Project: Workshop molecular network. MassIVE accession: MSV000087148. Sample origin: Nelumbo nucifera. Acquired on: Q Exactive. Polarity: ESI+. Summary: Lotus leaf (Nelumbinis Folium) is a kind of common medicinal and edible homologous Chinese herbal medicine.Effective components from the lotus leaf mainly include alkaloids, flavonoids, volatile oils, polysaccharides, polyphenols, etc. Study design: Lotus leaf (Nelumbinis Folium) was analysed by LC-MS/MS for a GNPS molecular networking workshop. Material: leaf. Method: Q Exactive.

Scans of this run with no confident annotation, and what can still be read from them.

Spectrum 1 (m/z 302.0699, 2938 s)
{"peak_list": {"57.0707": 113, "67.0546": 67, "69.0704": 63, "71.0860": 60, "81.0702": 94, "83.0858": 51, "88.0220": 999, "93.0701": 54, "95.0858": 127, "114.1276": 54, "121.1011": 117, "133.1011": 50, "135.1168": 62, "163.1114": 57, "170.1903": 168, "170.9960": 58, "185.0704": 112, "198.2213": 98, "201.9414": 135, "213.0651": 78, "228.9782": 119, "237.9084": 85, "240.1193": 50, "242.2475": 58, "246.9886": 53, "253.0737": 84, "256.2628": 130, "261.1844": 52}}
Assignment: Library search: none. Formula: undetermined. Low-mass fragments fit 163.1114 C11H15O+, 135.1168 C10H15+, 133.1011 C10H13+, 121.1011 C9H13+, 95.0858 C7H11+, 93.0701 C7H9+, 83.0858 C6H11+, 81.0702 C6H9+, 71.0860 C5H11+, 69.0704 C5H9+, 67.0546 C5H7+.

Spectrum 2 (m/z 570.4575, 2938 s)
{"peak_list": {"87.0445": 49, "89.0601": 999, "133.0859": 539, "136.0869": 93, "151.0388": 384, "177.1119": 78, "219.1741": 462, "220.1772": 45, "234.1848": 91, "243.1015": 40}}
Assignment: Best ion formula, uncertain: C29H64NO9+.
Annotated peaks: 87.0445: C4H7O2+; 89.0601: C4H9O2+; 133.0859: C6H13O3+; 151.0388: C8H7O3+; 177.1119: C8H17O4+; 219.1741: C15H23O+; 234.1848: C15H24NO+

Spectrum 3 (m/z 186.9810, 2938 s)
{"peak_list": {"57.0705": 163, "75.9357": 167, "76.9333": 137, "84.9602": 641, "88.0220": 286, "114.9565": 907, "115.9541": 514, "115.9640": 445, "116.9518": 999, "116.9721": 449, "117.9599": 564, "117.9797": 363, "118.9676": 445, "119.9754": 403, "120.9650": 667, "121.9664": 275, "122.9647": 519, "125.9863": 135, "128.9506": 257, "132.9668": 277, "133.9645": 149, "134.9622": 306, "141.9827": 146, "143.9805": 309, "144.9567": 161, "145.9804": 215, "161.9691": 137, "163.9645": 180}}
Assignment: Reads as inorganic or metal-containing ion.

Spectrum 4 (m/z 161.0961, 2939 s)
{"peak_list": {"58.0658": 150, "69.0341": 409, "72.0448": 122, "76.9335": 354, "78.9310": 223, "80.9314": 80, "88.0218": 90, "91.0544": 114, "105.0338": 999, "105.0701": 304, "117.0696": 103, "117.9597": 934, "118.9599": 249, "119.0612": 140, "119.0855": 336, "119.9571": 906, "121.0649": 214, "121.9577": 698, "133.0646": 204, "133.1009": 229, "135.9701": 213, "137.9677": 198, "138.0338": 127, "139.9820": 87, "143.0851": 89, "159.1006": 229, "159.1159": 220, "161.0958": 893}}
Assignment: Best ion formula, uncertain: C11H13O+. The call may need more than this one scan.

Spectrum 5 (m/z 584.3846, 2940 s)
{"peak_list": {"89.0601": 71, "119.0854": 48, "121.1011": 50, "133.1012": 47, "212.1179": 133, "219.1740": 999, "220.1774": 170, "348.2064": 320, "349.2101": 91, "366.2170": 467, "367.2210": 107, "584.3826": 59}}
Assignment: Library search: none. Formula: undetermined. Low-mass fragments fit 121.1011 C9H13+, 89.0601 C4H9O2+.

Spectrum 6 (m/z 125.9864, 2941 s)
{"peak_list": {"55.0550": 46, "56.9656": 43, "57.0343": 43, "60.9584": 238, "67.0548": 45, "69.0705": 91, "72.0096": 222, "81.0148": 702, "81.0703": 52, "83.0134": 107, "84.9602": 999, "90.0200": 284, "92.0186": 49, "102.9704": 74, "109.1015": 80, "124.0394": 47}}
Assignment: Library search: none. Formula: undetermined.

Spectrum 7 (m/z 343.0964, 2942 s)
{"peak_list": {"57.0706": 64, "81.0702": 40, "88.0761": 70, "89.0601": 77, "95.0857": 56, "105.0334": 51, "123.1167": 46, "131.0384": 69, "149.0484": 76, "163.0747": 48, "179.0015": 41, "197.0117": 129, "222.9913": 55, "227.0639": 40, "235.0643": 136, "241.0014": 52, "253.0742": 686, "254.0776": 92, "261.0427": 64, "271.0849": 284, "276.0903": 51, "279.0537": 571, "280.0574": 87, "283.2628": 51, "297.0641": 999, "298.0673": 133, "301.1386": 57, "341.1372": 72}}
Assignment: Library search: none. Formula: undetermined. Low-mass fragments fit 95.0857 C7H11+, 89.0601 C4H9O2+, 88.0761 C4H10NO+.

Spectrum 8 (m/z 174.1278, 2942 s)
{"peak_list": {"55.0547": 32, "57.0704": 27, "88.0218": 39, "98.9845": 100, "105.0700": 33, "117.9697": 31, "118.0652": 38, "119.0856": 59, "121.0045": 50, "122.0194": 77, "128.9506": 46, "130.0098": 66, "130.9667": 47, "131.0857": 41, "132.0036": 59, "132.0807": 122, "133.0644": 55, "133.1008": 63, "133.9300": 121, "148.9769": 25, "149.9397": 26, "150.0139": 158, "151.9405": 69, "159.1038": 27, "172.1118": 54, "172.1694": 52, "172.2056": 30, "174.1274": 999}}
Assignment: Best ion formula, uncertain: C12H16N+. The call may need more than this one scan.

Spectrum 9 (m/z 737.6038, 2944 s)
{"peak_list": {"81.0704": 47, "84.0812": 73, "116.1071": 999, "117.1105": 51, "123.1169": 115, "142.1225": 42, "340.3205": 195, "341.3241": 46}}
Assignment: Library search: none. Formula candidates: C43H81N2O7+ (77% of fragment height). Under C43H81N2O7+: fragment formulas: 340.3205 C21H42NO2+, 142.1225 C8H16NO+, 123.1169 C9H15+, 116.1071 C6H14NO+, 84.0812 C5H10N+, 81.0704 C6H9+.

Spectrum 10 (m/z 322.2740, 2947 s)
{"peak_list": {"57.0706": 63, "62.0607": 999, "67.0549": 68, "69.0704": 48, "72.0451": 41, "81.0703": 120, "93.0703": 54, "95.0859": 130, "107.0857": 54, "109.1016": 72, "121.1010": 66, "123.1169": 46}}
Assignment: Tentatively the lipid NAE 18:3 (C20H35NO2, [M+H]+).
Annotated peaks: 57.0706: C4H9+; 62.0607: C2H8NO+; 67.0549: C5H7+; 69.0704: C5H9+; 72.0451: C3H6NO+; 81.0703: C6H9+; 93.0703: C7H9+; 95.0859: C7H11+; 107.0857: C8H11+; 109.1016: C8H13+; 121.1010: C9H13+; 123.1169: C9H15+

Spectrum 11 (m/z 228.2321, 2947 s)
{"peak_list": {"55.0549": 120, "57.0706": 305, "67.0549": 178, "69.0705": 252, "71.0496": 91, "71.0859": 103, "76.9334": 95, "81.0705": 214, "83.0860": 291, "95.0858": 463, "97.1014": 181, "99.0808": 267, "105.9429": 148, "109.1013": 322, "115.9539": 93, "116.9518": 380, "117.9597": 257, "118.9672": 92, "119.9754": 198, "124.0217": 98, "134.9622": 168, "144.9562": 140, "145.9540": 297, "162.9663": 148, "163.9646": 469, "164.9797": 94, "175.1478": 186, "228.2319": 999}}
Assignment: Best ion formula, uncertain: C14H30NO+. The call may need more than this one scan.

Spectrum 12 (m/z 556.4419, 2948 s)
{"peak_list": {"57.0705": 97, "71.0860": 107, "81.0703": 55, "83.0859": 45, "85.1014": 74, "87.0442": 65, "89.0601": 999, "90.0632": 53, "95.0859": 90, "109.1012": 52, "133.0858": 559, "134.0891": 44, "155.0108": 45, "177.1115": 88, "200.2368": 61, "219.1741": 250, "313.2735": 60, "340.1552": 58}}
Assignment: [M+NH4]+ of C28H58O9; a weak lead is Octaethylene glycol monododecyl ether, CCCCCCCCCCCCOCCOCCOCCOCCOCCOCCOCCOCCO or something close to it.
Structure candidates for C28H58O9 [M+NH4]+, most likely first: Octaethylene glycol monododecyl ether, CCCCCCCCCCCCOCCOCCOCCOCCOCCOCCOCCOCCO, p=66%; CCCCCCCCCCCCC(O)COCCOCCOCCOCCOCCOCCOCCO, p=10%; not listed, p=24%
Annotated peaks: 57.0705: C4H9+; 71.0860: C5H11+; 81.0703: C6H9+; 83.0859: C6H11+; 85.1014: C6H13+; 87.0442: C4H7O2+; 89.0601: C4H9O2+; 95.0859: C7H11+; 109.1012: C8H13+; 133.0858: C6H13O3+; 177.1115: C8H17O4+; 200.2368: C13H30N+; 219.1741: C15H23O+

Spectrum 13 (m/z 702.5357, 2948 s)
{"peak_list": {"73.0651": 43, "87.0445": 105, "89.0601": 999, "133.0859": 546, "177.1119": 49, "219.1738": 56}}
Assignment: Best ion formula, uncertain: C35H76NO12+.
Structure candidates for C35H72O12 [M+NH4]+, most likely first: CCCCCCCCCCCCCOCCOCCOCCOCCOCCOCCOCCOCCOCCOCCOCCO, p=41%; not listed, p=59%
Annotated peaks: 73.0651: C4H9O+; 87.0445: C4H7O2+; 89.0601: C4H9O2+; 133.0859: C6H13O3+; 177.1119: C8H17O4+; 219.1738: C15H23O+

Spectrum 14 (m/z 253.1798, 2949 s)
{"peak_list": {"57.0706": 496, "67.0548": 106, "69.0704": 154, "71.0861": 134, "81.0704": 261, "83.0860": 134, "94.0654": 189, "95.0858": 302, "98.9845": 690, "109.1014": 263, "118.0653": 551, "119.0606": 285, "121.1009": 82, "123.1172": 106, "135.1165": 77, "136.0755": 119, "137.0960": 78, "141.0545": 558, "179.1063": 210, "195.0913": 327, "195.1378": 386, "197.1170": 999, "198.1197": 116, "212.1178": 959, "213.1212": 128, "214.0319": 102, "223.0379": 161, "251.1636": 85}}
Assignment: Ion C15H25O3+, likely [M+H]+ of C15H24O3; structure open.
Annotated peaks: 57.0706: C4H9+; 67.0548: C5H7+; 69.0704: C5H9+; 71.0861: C5H11+; 81.0704: C6H9+; 83.0860: C6H11+; 95.0858: C7H11+; 109.1014: C8H13+; 121.1009: C9H13+; 123.1172: C9H15+; 135.1165: C10H15+; 137.0960: C9H13O+; 141.0545: C7H9O3+; 179.1063: C11H15O2+ (loss of C4H10O); 195.1378: C12H19O2+ (loss of C3H6O); 197.1170: C11H17O3+ (loss of C4H8)

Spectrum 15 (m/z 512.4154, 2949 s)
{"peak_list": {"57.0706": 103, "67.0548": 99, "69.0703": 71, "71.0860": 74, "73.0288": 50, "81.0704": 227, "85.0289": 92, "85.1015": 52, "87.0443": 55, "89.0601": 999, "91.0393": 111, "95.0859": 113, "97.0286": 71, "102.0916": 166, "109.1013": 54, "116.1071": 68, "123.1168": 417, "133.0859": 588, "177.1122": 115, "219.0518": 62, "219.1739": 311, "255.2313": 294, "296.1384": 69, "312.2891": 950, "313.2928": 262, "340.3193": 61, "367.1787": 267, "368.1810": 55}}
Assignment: [M+NH4]+ of C26H54O8; a weak lead is Dodecylheptaglycol, CCCCCCCCCCCCOCCOCCOCCOCCOCCOCCOCCO or something close to it.
Structure candidates for C26H54O8 [M+NH4]+, most likely first: Dodecylheptaglycol, CCCCCCCCCCCCOCCOCCOCCOCCOCCOCCOCCO, p=56%; not listed, p=44%
Annotated peaks: 57.0706: C4H9+; 67.0548: C5H7+; 69.0703: C5H9+; 71.0860: C5H11+; 73.0288: C3H5O2+; 81.0704: C6H9+; 85.0289: C4H5O2+; 85.1015: C6H13+; 87.0443: C4H7O2+; 89.0601: C4H9O2+; 91.0393: C3H7O3+; 95.0859: C7H11+; 97.0286: C5H5O2+; 109.1013: C8H13+; 123.1168: C9H15+; 133.0859: C6H13O3+; 177.1122: C8H17O4+; 219.1739: C15H23O+; 255.2313: C16H31O2+

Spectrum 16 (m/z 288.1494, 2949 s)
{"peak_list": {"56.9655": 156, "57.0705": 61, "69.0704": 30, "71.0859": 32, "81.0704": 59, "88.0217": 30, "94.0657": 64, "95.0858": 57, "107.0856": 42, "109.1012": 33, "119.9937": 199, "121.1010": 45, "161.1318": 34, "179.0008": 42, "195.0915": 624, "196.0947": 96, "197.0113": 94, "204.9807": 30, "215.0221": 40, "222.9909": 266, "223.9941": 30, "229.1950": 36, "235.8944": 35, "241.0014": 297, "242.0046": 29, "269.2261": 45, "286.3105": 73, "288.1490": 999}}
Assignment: [M+H]+ of C19H17N3; a weak lead is Triphenylguanidine, c1ccc(N=C(Nc2ccccc2)Nc2ccccc2)cc1 or something close to it.

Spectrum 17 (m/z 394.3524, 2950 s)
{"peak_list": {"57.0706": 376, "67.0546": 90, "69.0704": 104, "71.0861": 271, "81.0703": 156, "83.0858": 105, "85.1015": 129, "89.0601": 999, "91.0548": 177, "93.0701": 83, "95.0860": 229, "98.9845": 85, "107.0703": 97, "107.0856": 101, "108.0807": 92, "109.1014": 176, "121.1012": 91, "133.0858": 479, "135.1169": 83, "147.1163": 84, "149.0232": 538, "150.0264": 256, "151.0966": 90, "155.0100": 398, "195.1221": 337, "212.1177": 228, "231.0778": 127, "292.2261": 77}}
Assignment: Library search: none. Formula: undetermined. Low-mass fragments fit 151.0966 C6H15O4+, 135.1169 C10H15+, 133.0858 C6H13O3+, 121.1012 C9H13+, 109.1014 C8H13+, 108.0807 C7H10N+, 107.0856 C8H11+, 107.0703 C4H11O3+, 95.0860 C7H11+, 93.0701 C7H9+, 91.0548 C7H7+, 89.0601 C4H9O2+, 85.1015 C6H13+, 83.0858 C6H11+, 81.0703 C6H9+, 69.0704 C5H9+, 67.0546 C5H7+. Commonly read as 133.0858 (polyethylene glycol unit), 91.0548 (benzyl or tropylium), 89.0601 (polyethylene glycol unit), though other structures fit.

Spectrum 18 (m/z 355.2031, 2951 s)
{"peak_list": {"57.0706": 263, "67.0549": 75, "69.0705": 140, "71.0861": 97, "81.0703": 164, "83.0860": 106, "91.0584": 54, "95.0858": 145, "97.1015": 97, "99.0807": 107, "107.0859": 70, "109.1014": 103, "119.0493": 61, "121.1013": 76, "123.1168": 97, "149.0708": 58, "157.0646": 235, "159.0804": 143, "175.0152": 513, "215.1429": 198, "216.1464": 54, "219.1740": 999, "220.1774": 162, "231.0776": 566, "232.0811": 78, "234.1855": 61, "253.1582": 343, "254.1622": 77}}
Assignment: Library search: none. Formula: undetermined. Low-mass fragments fit 157.0646 C11H9O+, 149.0708 C8H9N2O+, 123.1168 C9H15+, 121.1013 C9H13+, 109.1014 C8H13+, 107.0859 C8H11+, 99.0807 C6H11O+, 97.1015 C7H13+, 95.0858 C7H11+, 83.0860 C6H11+, 81.0703 C6H9+, 69.0705 C5H9+.

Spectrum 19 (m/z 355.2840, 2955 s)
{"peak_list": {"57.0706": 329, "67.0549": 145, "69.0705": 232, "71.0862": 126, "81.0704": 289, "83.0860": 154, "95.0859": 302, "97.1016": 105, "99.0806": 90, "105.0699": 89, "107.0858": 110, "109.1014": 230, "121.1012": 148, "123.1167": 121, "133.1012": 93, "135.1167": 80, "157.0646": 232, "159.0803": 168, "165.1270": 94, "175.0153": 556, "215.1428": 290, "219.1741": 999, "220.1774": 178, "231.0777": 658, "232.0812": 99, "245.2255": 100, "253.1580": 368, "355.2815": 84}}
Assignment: Ion C21H39O4+, likely [M+H]+ of C21H38O4; structure open. Some main peaks are unassigned, so the spectrum may be mixed.
